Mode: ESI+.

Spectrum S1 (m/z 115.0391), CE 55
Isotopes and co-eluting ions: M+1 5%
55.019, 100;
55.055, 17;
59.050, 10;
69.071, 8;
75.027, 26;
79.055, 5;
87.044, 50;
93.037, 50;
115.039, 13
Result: Tentative composition C5H7O3+. tR 509 s.
Structure candidates for C5H8O4 [M+H-H2O]+, most likely first: 4-Methoxy-4-oxobutanoic acid, COC(=O)CCC(=O)O: 8%; Glutaric acid, O=C(O)CCCC(=O)O: 5%; other: 87%
Peaks: 55.019 C3H3O+ (C2H4O2 lost); 59.050 C3H7O+ (C2O2 lost); 87.044 C4H7O2+ (CO lost); 115.039 C5H7O3+ (precursor)

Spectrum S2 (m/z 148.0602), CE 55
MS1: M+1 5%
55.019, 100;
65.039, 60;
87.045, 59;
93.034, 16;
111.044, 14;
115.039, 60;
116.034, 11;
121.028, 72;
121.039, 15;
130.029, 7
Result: Ion C5H10NO4+, likely [M+H]+ of C5H9NO4; structure open. tR 511 s.

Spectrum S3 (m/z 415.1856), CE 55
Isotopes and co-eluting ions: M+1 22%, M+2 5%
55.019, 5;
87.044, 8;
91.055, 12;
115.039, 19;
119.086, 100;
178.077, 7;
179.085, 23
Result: Tentative composition C22H27N2O6+. A better scan would help confirm this. tR 509 s.
Peaks: 55.019 C3H3O+; 87.044 C4H7O2+; 91.055 C7H7+; 115.039 C5H7O3+; 119.086 C9H11+; 179.085 C14H11+

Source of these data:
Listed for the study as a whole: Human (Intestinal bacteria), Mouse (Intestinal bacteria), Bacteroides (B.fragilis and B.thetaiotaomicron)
MS platform: Thermo Q-Exactive HF
Preparation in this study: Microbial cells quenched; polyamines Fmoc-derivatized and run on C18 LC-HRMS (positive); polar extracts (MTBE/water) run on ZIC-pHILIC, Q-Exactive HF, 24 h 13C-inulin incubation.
Treatment: 13C-labelled inulin tracer
Method: Fmoc-derivatization-LC-HRMS
Material: culture medium supernatant
Time: 24 h
Title: Investigation of polyamine biosynthesis and metabolism in gut microbiome by stale isotope resolved metabolomics
